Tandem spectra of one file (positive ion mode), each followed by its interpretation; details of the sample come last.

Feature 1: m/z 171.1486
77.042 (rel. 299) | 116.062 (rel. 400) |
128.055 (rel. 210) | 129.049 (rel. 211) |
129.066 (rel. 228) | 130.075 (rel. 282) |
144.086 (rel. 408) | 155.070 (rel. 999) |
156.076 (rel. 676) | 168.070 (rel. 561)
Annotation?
Ion formula probably C9H19N2O+. Some main peaks are unassigned, so the spectrum may be mixed. Eluted at 513 s.

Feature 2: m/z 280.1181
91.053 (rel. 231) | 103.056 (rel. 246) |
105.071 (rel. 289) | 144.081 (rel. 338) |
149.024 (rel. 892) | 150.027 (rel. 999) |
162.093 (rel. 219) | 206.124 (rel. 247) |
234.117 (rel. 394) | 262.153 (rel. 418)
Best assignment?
Ion formula C14H18NO5+; adduct and structure open. A better scan would help confirm this. Eluted at 514 s.

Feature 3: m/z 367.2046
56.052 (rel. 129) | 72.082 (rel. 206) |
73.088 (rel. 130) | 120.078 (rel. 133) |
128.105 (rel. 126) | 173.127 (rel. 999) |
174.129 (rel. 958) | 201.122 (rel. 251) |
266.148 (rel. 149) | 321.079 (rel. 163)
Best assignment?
Ion formula C18H28N3O5+; adduct and structure open. What was isolated is the M+1 isotope of that ion. Eluted at 514 s.

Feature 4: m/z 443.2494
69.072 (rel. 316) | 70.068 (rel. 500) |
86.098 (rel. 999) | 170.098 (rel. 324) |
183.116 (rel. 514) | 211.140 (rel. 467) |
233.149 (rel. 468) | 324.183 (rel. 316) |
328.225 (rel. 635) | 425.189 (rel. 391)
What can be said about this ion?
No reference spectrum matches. No confident formula. Fragments with one fitting formula: 170.098 C12H12N+. Eluted at 517 s.

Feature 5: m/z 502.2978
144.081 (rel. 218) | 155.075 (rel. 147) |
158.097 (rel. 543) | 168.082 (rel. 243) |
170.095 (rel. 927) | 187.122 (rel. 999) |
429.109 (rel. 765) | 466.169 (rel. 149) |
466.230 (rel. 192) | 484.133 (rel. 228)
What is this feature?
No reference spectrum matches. No confident formula. Fragments with one fitting formula: 158.097 C11H12N+, 144.081 C10H10N+. Eluted at 517 s.

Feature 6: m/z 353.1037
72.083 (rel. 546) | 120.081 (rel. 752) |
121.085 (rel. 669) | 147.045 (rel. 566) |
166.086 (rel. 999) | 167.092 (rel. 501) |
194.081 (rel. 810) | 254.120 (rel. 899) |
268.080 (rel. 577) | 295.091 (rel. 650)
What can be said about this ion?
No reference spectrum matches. No confident formula. Fragments with one fitting formula: 121.085 C5H13O3+, 120.081 C8H10N+. Commonly read as 120.081 (phenylalanine immonium), though other structures fit. Eluted at 519 s.

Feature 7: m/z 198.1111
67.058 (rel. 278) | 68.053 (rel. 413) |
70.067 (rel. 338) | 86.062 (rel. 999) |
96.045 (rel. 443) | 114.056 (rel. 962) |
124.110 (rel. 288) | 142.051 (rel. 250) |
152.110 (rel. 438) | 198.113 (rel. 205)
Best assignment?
Ion formula C10H16NO3+; adduct and structure open. A better scan would help confirm this. Eluted at 520 s.

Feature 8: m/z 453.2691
70.067 (rel. 61) | 86.097 (rel. 34) |
170.094 (rel. 45) | 183.154 (rel. 33) |
197.126 (rel. 105) C5H17N4O4+ | 211.145 (rel. 999) C11H19N2O2+ |
225.127 (rel. 30) | 243.136 (rel. 107) C11H19N2O4+ |
244.124 (rel. 25) | 381.227 (rel. 63)
Which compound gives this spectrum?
Ion formula probably C22H37N4O6+. (p = 0.68). Eluted at 520 s.

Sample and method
Source given for the study: vinegar
Instrument: Agilent 5977B,  TripleTOF5600
Material: commercial vinegar
Study: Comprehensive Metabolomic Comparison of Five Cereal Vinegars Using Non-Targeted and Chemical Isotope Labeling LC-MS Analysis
